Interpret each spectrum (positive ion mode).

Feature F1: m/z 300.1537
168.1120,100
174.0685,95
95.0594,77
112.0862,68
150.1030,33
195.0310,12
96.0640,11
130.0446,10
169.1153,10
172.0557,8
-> Likely formula C13H21N3O5 ([M+H]+, ion C13H22N3O5+). (p = 0.85). Observed at 0.4 min.
Assigned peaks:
  m/z 168.1120 C8H14N3O+
  m/z 112.0862 C5H10N3+
  m/z 95.0594 C5H7N2+
Chance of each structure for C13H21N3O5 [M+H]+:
  35% CCC(=O)NCCc1cn(C2OC(CO)C(O)C2O)cn1
  65% other

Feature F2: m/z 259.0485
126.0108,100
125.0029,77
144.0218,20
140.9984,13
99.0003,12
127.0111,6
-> Likely formula C8H10N4O4S ([M+H]+, ion C8H11N4O4S+). (p = 0.84). Observed at 0.4 min.
Assigned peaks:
  m/z 144.0218 C4H6N3OS+
  m/z 126.0108 C4H4N3S+
  m/z 99.0003 C3H3N2S+
Chance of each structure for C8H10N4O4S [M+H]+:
  19% CON=C(C(=O)NCC(=O)O)c1csc(N)n1 (in silico)
  81% other

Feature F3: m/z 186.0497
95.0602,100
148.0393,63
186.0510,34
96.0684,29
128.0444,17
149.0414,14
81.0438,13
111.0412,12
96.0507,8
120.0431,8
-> Tentatively 1-Carboxymethylmetronidazole, Cc1ncc([N+](=O)[O-])n1CC(=O)O (C6H7N3O4, [M+H]+). (p = 0.52). Observed at 0.4 min.
Assigned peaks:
  m/z 186.0510 precursor
  m/z 128.0444 C4H6N3O2+ (C2H2O2 lost)
  m/z 95.0602 C5H7N2+ (CHNO4 lost)
  m/z 81.0438 C4H5N2+
Chance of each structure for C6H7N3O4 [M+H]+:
  52% 1-Carboxymethylmetronidazole, Cc1ncc([N+](=O)[O-])n1CC(=O)O
  48% other

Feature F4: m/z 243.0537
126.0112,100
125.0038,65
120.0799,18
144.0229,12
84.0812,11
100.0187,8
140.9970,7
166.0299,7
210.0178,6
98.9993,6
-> Likely formula C8H10N4O3S ([M+H]+, ion C8H11N4O3S+). (p = 0.76). Observed at 0.5 min.
Assigned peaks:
  m/z 144.0229 C4H6N3OS+ (C4H5NO2 lost)
  m/z 126.0112 C4H4N3S+
  m/z 125.0038 C6H5OS+
  m/z 98.9993 C3H3N2S+
  m/z 84.0812 C5H10N+
Chance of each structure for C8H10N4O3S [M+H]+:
  46% CON=C(C(=O)NCC=O)c1csc(N)n1
  54% other

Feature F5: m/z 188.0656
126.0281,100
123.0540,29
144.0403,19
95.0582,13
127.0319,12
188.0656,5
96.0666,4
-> [M+H]+ of C6H9N3O4, probably Hydroxymetronidazole, O=[N+]([O-])c1cnc(CO)n1CCO. Class: Azoles. This scan alone may not settle the call. (p = 0.76). Observed at 0.5 min.
Assigned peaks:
  m/z 188.0656 precursor
  m/z 144.0403 C4H6N3O3+ (C2H4O lost)
  m/z 126.0281 C4H4N3O2+ (C2H6O2 lost)
  m/z 95.0582 C5H7N2+ (CH3NO4 lost)
Chance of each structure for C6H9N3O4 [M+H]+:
  76% Hydroxymetronidazole, O=[N+]([O-])c1cnc(CO)n1CCO
  24% other

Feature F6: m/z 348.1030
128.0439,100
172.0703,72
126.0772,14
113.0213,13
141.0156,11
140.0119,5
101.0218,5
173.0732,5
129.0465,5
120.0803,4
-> [M+H]+ of C12H17N3O9; probably Cc1ncc([N+](=O)[O-])n1CCOC1OC(C(=O)O)C(O)C(O)C1O or a near isomer. Class: Organooxygen compounds. (p = 0.77). Observed at 0.5 min.
Assigned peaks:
  m/z 172.0703 C6H10N3O3+
  m/z 128.0439 C4H6N3O2+
  m/z 120.0803 C8H10N+
  m/z 101.0218 C4H5O3+
Chance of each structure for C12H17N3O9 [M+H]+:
  77% Cc1ncc([N+](=O)[O-])n1CCOC1OC(C(=O)O)C(O)C(O)C1O
  23% other

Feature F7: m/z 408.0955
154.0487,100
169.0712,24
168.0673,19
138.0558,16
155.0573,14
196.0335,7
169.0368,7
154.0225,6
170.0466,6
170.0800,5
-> Tentative composition C15H22NO10S+. (p = 0.68). Observed at 0.6 min.
Assigned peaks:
  m/z 170.0800 C8H12NO3+
  m/z 170.0466 C4H12NO4S+
  m/z 169.0712 C5H13O6+
  m/z 168.0673 C5H14NO3S+
  m/z 154.0487 C7H8NO3+

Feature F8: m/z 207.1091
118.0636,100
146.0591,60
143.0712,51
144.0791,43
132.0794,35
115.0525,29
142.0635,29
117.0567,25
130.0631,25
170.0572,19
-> [M+Na]+ of C9H16N2O2, probably N-[3-(2-oxopyrrolidin-1-yl)propyl]acetamide, CC(=O)NCCCN1CCCC1=O. Another ion of the same compound would help confirm this. (p = 0.72). Observed at 0.8 min.
Assigned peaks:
  m/z 144.0791 C8H11NNa+ (CH5NO2 lost)

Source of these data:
Organism or sample type: Homo sapiens
Instrument: maXis
Material: plasma
Data set: S aureus infection biomarkers
Keywords: GNPS, Metabolomics, plasma, human
Accession: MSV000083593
